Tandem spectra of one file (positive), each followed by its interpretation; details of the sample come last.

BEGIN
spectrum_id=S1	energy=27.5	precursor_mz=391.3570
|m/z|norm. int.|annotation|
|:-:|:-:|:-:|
|57.0708|0.135|C4H9+|
|71.0863|0.130|C5H11+|
|79.0549|0.203|C6H7+|
|81.0705|0.125|C6H9+|
|85.1019|0.044|C6H13+|
|97.0652|0.094|C6H9O+|
|113.0601|0.046|C6H9O2+|
|125.0600|0.493|C7H9O2+|
|139.0755|0.203|C8H11O2+|
|143.0705|0.160||
|149.0238|0.128||
|153.0912|0.079|C9H13O2+|
|167.1071|0.077|C10H15O2+|
|181.1221|0.074|C11H17O2+|
|195.1383|0.060|C12H19O2+|
|209.1540|0.045|C13H21O2+|
|265.2159|0.038|C17H29O2+|
|391.3573|1.000|precursor|
END
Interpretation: Best ion formula, uncertain: C26H47O2+. (p = 0.74).

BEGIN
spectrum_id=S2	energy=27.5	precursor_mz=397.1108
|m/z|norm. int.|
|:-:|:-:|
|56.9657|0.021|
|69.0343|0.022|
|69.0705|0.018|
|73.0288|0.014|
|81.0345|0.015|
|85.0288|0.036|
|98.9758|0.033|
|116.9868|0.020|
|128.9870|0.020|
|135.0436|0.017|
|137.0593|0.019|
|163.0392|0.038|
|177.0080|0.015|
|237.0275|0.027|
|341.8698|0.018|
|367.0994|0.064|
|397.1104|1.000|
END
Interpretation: Low-mass fragments fit 85.0288 C4H5O2+, 73.0288 C3H5O2+. No formula scored well. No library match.

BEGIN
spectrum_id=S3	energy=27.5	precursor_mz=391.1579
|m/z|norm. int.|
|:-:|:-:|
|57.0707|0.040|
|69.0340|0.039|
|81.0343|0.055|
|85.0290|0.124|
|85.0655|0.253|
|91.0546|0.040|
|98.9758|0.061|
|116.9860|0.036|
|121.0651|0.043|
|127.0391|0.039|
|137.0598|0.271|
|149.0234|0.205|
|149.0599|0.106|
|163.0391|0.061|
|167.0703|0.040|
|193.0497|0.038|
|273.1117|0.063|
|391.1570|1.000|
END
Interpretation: Low-mass fragments fit 149.0234 C8H5O3+, 127.0391 C6H7O3+, 121.0651 C8H9O+, 91.0546 C7H7+, 85.0290 C4H5O2+, 69.0340 C4H5O+. Often a marker: 149.0234 (phthalate); isomers are possible. No formula scored well. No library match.

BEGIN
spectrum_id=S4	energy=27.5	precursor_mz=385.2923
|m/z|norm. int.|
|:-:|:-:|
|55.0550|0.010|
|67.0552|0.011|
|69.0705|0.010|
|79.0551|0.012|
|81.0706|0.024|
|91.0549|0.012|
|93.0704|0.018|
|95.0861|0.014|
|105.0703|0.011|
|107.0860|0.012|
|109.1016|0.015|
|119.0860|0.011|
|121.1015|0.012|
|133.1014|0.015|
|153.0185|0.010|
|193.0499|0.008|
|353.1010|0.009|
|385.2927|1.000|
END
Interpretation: Low-mass fragments fit 133.1014 C10H13+, 121.1015 C9H13+, 119.0860 C9H11+, 109.1016 C8H13+, 107.0860 C8H11+, 105.0703 C8H9+, 95.0861 C7H11+, 93.0704 C7H9+, 91.0549 C7H7+. Often a marker: 91.0549 (benzyl or tropylium); isomers are possible. No formula scored well. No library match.

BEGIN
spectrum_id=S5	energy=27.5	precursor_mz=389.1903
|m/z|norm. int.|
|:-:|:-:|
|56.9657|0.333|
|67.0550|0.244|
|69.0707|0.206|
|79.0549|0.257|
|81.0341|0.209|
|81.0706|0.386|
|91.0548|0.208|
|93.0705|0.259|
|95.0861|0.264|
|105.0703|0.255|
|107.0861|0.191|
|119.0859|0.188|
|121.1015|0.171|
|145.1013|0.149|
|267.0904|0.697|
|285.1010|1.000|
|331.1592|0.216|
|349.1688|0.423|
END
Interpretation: Low-mass fragments fit 145.1013 C11H13+, 121.1015 C9H13+, 119.0859 C9H11+, 107.0861 C8H11+, 105.0703 C8H9+, 95.0861 C7H11+, 93.0705 C7H9+, 91.0548 C7H7+, 81.0341 C5H5O+. Often a marker: 91.0548 (benzyl or tropylium); isomers are possible. No formula scored well. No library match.

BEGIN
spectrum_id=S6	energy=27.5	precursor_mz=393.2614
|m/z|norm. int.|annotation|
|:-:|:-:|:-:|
|67.0550|0.110|C5H7+|
|81.0706|0.202|C6H9+|
|93.0705|0.149|C7H9+|
|95.0861|0.269|C7H11+|
|105.0704|0.166|C8H9+|
|107.0861|0.185|C8H11+|
|109.1015|0.145|C8H13+|
|119.0858|0.234|C9H11+|
|121.1018|0.121|C9H13+|
|131.0858|0.105|C10H11+|
|133.1013|0.120|C10H13+|
|145.1017|0.131|C11H13+|
|157.1017|0.119|C12H13+|
|159.1169|0.129|C12H15+|
|173.1327|0.104|C13H17+|
|187.1484|0.158|C14H19+|
|201.1636|0.120|C15H21+|
|393.2610|1.000|precursor|
END
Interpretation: Ion C21H38NaO5+, likely [M+Na]+ of C21H38O5; structure open. (p = 0.73).

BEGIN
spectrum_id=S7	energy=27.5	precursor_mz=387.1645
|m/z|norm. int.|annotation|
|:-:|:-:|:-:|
|81.0344|0.071|C5H5O+|
|85.0290|0.074|C4H5O2+|
|91.0548|0.075|C7H7+|
|107.0498|0.065|C7H7O+|
|135.0811|0.077|C9H11O+|
|147.0804|0.104|C10H11O+|
|151.0756|0.102|C9H11O2+|
|163.0755|0.235|C10H11O2+|
|177.0910|0.123|C11H13O2+|
|178.0989|0.881|C11H14O2+•|
|179.0714|0.070|C10H11O3+|
|179.1067|0.105|C11H15O2+|
|181.0860|0.463|C10H13O3+|
|194.0939|0.137|C11H14O3+•|
|207.1382|0.117|C13H19O2+|
|209.1174|1.000|C12H17O3+|
|227.1290|0.067|C12H19O4+|
|387.1641|0.533|precursor|
END
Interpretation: Ion C18H27O9+, likely [M+H]+ of C18H26O9; structure open. (p = 0.83).

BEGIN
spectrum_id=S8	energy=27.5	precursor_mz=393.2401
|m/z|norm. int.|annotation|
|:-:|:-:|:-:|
|55.0551|0.116|C4H7+|
|57.0708|0.365|C4H9+|
|67.0551|0.219|C5H7+|
|69.0707|0.172|C5H9+|
|71.0863|0.244|C5H11+|
|81.0706|0.402|C6H9+|
|83.0863|0.154|C6H11+|
|85.1019|0.137|C6H13+|
|93.0705|0.108|C7H9+|
|95.0861|0.506|C7H11+|
|97.1018|0.102|C7H13+|
|98.9847|0.665|H4O4P+|
|107.0860|0.144|C8H11+|
|109.1016|0.200|C8H13+|
|119.0857|0.114|C9H11+|
|121.1015|0.122|C9H13+|
|123.1170|0.114|C9H15+|
|155.0104|1.000|C3H8O5P+|
END
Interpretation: Likely CPA(16:0/0:0), CCCCCCCCCCCCCCCC(=O)OCC1COP(=O)(O)O1 or a close isomer (C19H37O6P, [M+H]+). (p = 0.72).
Candidates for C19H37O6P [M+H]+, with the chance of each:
- CPA(16:0/0:0), CCCCCCCCCCCCCCCC(=O)OCC1COP(=O)(O)O1 0.72
- other 0.28

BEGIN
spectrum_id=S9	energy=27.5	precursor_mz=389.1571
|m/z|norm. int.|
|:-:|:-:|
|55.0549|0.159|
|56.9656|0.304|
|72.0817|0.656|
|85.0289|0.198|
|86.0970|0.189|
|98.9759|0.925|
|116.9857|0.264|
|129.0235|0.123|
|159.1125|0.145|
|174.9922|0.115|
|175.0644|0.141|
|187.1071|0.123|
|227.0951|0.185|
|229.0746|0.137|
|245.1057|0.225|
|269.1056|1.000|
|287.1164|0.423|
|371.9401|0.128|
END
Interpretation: Low-mass fragments fit 86.0970 C5H12N+, 85.0289 C4H5O2+. Often a marker: 86.0970 (leucine or isoleucine immonium); isomers are possible. No formula scored well. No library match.

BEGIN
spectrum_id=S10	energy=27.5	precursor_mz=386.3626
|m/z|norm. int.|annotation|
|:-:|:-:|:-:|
|55.0550|0.448|C4H7+|
|57.0707|0.581|C4H9+|
|67.0550|0.376|C5H7+|
|69.0709|0.501|C5H9+|
|71.0862|0.487|C5H11+|
|79.0551|0.230|C6H7+|
|81.0707|0.617|C6H9+|
|83.0861|0.494|C6H11+|
|85.1019|0.278|C6H13+|
|93.0707|0.338|C7H9+|
|95.0861|1.000|C7H11+|
|97.1017|0.246|C7H13+|
|107.0860|0.426|C8H11+|
|109.1020|0.229|C8H13+|
|119.0860|0.411|C9H11+|
|179.1436|0.346|C12H19O+|
|183.1385|0.310|C11H19O2+|
|323.2940|0.441||
END
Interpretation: Ion C23H48NO3+, likely [M+NH4]+ of C23H44O3; structure open. (p = 0.79).

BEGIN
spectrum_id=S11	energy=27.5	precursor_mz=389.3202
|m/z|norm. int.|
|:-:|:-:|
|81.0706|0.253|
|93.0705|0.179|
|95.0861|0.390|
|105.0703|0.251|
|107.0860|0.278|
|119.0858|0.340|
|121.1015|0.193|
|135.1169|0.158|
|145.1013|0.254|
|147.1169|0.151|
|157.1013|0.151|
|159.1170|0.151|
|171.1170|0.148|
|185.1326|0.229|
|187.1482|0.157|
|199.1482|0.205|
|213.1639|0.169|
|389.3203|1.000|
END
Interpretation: Tentative formulas, best first: C29H41+ (score 0.87, explains 94%). If C29H41+: fragments: 213.1639 C16H21+, 199.1482 C15H19+, 187.1482 C14H19+, 185.1326 C14H17+, 171.1170 C13H15+, 159.1170 C12H15+, 157.1013 C12H13+, 147.1169 C11H15+, 145.1013 C11H13+, 135.1169 C10H15+, 121.1015 C9H13+, 119.0858 C9H11+, 107.0860 C8H11+, 105.0703 C8H9+, 95.0861 C7H11+, 93.0705 C7H9+, 81.0706 C6H9+. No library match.

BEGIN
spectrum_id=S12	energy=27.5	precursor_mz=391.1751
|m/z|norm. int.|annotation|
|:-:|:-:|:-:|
|71.0500|0.234|C4H7O+|
|79.0548|0.242|C6H7+|
|81.0707|0.273|C6H9+|
|85.0291|0.280|C4H5O2+|
|91.0547|0.211|C7H7+|
|93.0705|0.209|C7H9+|
|98.9759|0.246||
|105.0705|0.444|C8H9+|
|137.0598|0.439|C8H9O2+|
|149.0235|1.000|C8H5O3+|
|161.0600|0.295|C10H9O2+|
|166.0864|0.227||
|167.0705|0.204|C9H11O3+|
|181.0862|0.252|C10H13O3+|
|193.0865|0.419|C11H13O3+|
|211.0982|0.407||
|313.1180|0.302||
|341.0787|0.251||
END
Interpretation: Ion C21H27O7+, likely [M+H]+ of C21H26O7; structure open. (p = 0.74).

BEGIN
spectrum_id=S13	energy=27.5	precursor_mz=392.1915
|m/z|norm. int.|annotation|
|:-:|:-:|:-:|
|69.0706|0.032||
|70.0657|0.034||
|73.0291|0.035||
|79.0547|0.040|C6H7+|
|85.0290|0.099|C4H5O2+|
|86.0970|0.034||
|97.0292|0.025||
|98.9759|0.042||
|103.0546|0.056|C8H7+|
|105.0703|0.044|C8H9+|
|107.0496|0.472|C7H7O+|
|135.0804|0.115|C9H11O+|
|149.0234|0.054|C8H5O3+|
|163.0754|0.426|C10H11O2+|
|167.0703|1.000|C9H11O3+|
|195.1019|0.289|C11H15O3+|
|213.1121|0.993|C11H17O4+|
|392.1892|0.053|precursor|
END
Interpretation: Tentatively Dihydrosyringin, COc1cc(CCCO)cc(OC)c1OC1OC(CO)C(O)C(O)C1O or a related isomer (C17H26O9, [M+NH4]+). Class: Organooxygen compounds. (p = 0.59).
Candidates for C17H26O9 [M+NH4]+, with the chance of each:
- Dihydrosyringin, COc1cc(CCCO)cc(OC)c1OC1OC(CO)C(O)C(O)C1O 0.59
- other 0.41

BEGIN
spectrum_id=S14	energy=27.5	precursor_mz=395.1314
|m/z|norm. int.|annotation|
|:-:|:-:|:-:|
|50.9179|0.006||
|69.0342|0.006|C4H5O+|
|73.0294|0.008|C3H5O2+|
|84.0813|0.009||
|85.0289|0.008|C4H5O2+|
|86.0970|0.005||
|91.0546|0.007|C7H7+|
|98.9757|0.010||
|151.0759|0.007|C9H11O2+|
|185.0421|0.042|C6H10NaO5+|
|217.0469|0.011|C10H10NaO4+|
|232.0704|0.117|C11H13NaO4+•|
|232.0917|0.010||
|233.0786|0.107|C11H14NaO4+|
|330.7836|0.007||
|364.1131|0.028|C16H21NaO8+•|
|365.1204|0.010|C16H22NaO8+ (CH2O lost)|
|395.1314|1.000|precursor|
END
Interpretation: Likely Syringin, COc1cc(C=CCO)cc(OC)c1OC1OC(CO)C(O)C(O)C1O or a close isomer (C17H24O9, [M+Na]+). (p = 0.89).
Candidates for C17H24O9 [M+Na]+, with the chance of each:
- Syringin, COc1cc(C=CCO)cc(OC)c1OC1OC(CO)C(O)C(O)C1O 0.89
- other 0.11

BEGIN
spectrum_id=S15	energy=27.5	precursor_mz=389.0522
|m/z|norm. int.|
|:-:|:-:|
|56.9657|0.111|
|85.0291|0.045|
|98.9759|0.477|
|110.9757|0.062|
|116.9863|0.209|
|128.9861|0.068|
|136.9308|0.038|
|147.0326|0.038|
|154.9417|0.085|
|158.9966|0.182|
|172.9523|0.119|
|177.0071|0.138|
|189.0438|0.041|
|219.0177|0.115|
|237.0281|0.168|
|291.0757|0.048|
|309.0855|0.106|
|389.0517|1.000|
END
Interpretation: Neutral losses: HPO3 to 309.0855, H3PO4 to 291.0757. Low-mass fragments fit 85.0291 C4H5O2+. No formula scored well. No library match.

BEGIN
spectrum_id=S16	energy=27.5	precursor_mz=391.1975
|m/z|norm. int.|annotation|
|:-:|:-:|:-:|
|69.0341|0.057|C4H5O+|
|85.0291|0.081|C4H5O2+|
|86.0970|0.076|C5H12N+|
|95.0861|0.055|C7H11+|
|105.0704|0.054|C8H9+|
|130.0653|0.514|C9H8N+|
|137.0599|0.065|C8H9O2+|
|149.0234|0.251|C8H5O3+|
|157.0762|1.000|C10H9N2+|
|158.0603|0.074|C10H8NO+|
|161.0598|0.061|C10H9O2+|
|167.0706|0.056|C9H11O3+|
|185.0711|0.292|C11H9N2O+|
|214.0977|0.252|C12H12N3O+|
|242.0925|0.187|C13H12N3O2+|
|260.1027|0.063|C13H14N3O3+|
|341.0776|0.058||
|373.1871|0.435|C19H25N4O4+ (H2O lost)|
END
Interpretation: Best ion formula, uncertain: C19H27N4O5+. (p = 0.60).

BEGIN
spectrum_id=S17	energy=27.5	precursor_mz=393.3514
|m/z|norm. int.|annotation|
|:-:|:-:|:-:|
|67.0550|0.197|C5H7+|
|81.0706|0.492|C6H9+|
|93.0704|0.243|C7H9+|
|95.0861|0.633|C7H11+|
|105.0703|0.227|C8H9+|
|107.0859|0.333|C8H11+|
|109.1015|0.279|C8H13+|
|119.0857|0.275|C9H11+|
|121.1015|0.255|C9H13+|
|133.1013|0.193|C10H13+|
|145.1012|0.221|C11H13+|
|149.1326|0.240|C11H17+|
|159.1169|0.253|C12H15+|
|163.1481|0.205|C12H19+|
|175.1485|0.188|C13H19+|
|187.1484|0.218|C14H19+|
|213.1637|0.188|C16H21+|
|393.3528|1.000|precursor|
END
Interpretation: Best ion formula, uncertain: C29H45+. (p = 0.74).

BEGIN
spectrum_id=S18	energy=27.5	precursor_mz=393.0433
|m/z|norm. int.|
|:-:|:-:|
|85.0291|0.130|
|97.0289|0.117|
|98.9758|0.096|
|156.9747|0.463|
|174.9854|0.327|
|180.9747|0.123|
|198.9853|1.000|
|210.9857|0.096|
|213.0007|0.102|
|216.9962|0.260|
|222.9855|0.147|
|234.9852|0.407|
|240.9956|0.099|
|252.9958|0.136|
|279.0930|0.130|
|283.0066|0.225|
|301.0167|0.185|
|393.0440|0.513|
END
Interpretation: Low-mass fragments fit 97.0289 C5H5O2+. Tentative formulas, best first: C15H14NaO11+ (score 0.30, explains 81%). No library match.

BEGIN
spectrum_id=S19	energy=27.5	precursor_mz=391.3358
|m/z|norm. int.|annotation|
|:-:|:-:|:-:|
|67.0550|0.271|C5H7+|
|69.0707|0.259|C5H9+|
|81.0705|0.440|C6H9+|
|93.0705|0.253|C7H9+|
|95.0860|0.666|C7H11+|
|107.0858|0.280|C8H11+|
|109.1016|0.293|C8H13+|
|119.0858|0.342|C9H11+|
|121.1015|0.233|C9H13+|
|133.1012|0.231|C10H13+|
|143.0856|0.245|C11H11+|
|145.1012|0.428|C11H13+|
|159.1167|0.308|C12H15+|
|171.1167|0.221|C13H15+|
|187.1482|0.319|C14H19+|
|213.1637|0.234|C16H21+|
|295.2418|0.335|C22H31+ (C7H12 lost)|
|391.3362|1.000|precursor|
END
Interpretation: Best ion formula, uncertain: C29H43+. (p = 0.68).

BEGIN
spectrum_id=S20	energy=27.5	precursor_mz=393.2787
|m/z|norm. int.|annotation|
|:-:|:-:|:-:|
|67.0551|0.490|C5H7+|
|79.0550|0.456|C6H7+|
|81.0706|0.856|C6H9+|
|91.0548|0.624|C7H7+|
|93.0705|0.993|C7H9+|
|95.0498|0.421|C6H7O+|
|95.0860|0.875|C7H11+|
|105.0703|1.000|C8H9+|
|107.0859|0.643|C8H11+|
|109.1016|0.422|C8H13+|
|119.0858|0.982|C9H11+|
|121.1015|0.491|C9H13+|
|131.0857|0.498|C10H11+|
|133.1013|0.547|C10H13+|
|143.0856|0.409|C11H11+|
|145.1014|0.684|C11H13+|
|157.1015|0.638|C12H13+|
|159.1169|0.497|C12H15+|
END
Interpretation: Ion C27H37O2+, likely [M+H]+ of C27H36O2; structure open. Class: Prenol lipids. (p = 0.74).
Candidates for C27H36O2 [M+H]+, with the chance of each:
- 3-hydroxy-10'-apo-alpha-carotenal, CC(C=CC=O)=CC=CC=C(C)C=CC=C(C)C=CC1C(C)=CC(O)CC1(C)C 0.37
- other 0.63

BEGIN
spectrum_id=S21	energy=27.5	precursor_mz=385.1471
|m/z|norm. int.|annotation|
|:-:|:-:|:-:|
|69.0342|0.012|C4H5O+|
|85.0288|0.016|C4H5O2+|
|91.0548|0.009|C7H7+|
|97.0653|0.008|C6H9O+|
|98.9758|0.010||
|121.0648|0.006|C8H9O+|
|123.0806|0.009|C8H11O+|
|125.0606|0.007|C7H9O2+|
|135.1162|0.008|C10H15+|
|163.0388|0.007|C9H7O3+|
|163.1124|0.008|C11H15O+|
|177.1279|0.007|C12H17O+|
|193.0490|0.009|C10H9O4+|
|205.1223|0.018|C13H17O2+|
|223.0945|0.014|C10H16NaO4+|
|223.1327|0.058|C13H19O3+|
|271.1165|0.009|C11H20NaO6+|
|385.1469|1.000|precursor|
END
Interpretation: Best ion formula, uncertain: C16H26NaO9+. The call may need more than this one scan. (p = 0.68).

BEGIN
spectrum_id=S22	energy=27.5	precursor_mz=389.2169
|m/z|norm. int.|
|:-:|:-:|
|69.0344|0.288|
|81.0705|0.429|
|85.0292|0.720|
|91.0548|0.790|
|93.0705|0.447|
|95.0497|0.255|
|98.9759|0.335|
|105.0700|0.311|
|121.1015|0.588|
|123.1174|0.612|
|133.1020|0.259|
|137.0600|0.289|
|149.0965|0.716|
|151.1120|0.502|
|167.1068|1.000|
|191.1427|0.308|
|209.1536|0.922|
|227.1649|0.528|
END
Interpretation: Neutral losses: C6H10O5 to 227.1649, C6H12O6 to 209.1536. Low-mass fragments fit 151.1120 C10H15O+, 149.0965 C10H13O+, 137.0600 C8H9O2+, 123.1174 C9H15+, 121.1015 C9H13+, 105.0700 C8H9+, 95.0497 C6H7O+, 93.0705 C7H9+, 91.0548 C7H7+, 81.0705 C6H9+. Often a marker: 91.0548 (benzyl or tropylium); isomers are possible. No formula scored well. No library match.

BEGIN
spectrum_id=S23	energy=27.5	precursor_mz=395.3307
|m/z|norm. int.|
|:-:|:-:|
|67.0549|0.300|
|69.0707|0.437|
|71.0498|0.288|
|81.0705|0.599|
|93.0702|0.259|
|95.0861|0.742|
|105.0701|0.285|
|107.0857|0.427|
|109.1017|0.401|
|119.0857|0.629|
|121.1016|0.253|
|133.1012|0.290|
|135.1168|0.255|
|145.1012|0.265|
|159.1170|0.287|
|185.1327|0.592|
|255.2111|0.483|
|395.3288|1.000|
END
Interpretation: Tentative formulas, best first: C28H43O+ (score 0.78, explains 78%). If C28H43O+: assigned ions: 255.2111 C19H27+, 185.1327 C14H17+, 159.1170 C12H15+, 145.1012 C11H13+, 135.1168 C10H15+, 133.1012 C10H13+, 121.1016 C9H13+, 119.0857 C9H11+, 109.1017 C8H13+, 107.0857 C8H11+, 105.0701 C8H9+, 95.0861 C7H11+, 93.0702 C7H9+, 81.0705 C6H9+, 71.0498 C4H7O+, 69.0707 C5H9+, 67.0549 C5H7+. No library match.

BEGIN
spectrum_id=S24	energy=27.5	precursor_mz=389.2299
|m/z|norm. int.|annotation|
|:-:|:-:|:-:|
|56.9656|0.028||
|67.0549|0.038|C5H7+|
|69.0706|0.023|C5H9+|
|81.0706|0.058|C6H9+|
|91.0546|0.023|C7H7+|
|93.0704|0.027|C7H9+|
|95.0497|0.022|C6H7O+|
|95.0859|0.067|C7H11+|
|105.0702|0.032|C8H9+|
|107.0857|0.032|C8H11+|
|109.1017|0.027|C8H13+|
|119.0860|0.032|C9H11+|
|121.1013|0.032|C9H13+|
|135.1172|0.022|C10H15+|
|145.1015|0.031|C11H13+|
|173.1327|0.021|C13H17+|
|229.0747|0.021||
|389.2297|1.000|precursor|
END
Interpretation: Best ion formula, uncertain: C21H34NaO5+. (p = 0.86).

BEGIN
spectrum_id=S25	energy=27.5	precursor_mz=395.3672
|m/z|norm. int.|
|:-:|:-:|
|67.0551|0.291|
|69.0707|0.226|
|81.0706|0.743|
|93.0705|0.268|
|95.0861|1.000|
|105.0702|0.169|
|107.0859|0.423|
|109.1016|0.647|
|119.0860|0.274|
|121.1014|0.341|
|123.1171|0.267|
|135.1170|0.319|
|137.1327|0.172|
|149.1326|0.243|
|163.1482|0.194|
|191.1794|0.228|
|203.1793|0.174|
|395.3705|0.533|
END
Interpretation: Low-mass fragments fit 163.1482 C12H19+, 149.1326 C11H17+, 137.1327 C10H17+, 135.1170 C10H15+, 123.1171 C9H15+, 121.1014 C9H13+, 119.0860 C9H11+, 109.1016 C8H13+, 107.0859 C8H11+, 105.0702 C8H9+, 95.0861 C7H11+, 93.0705 C7H9+. No formula scored well. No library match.

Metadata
Source given for the study: Ilex latifolia
Mass spectrometer: Q Exactive
Data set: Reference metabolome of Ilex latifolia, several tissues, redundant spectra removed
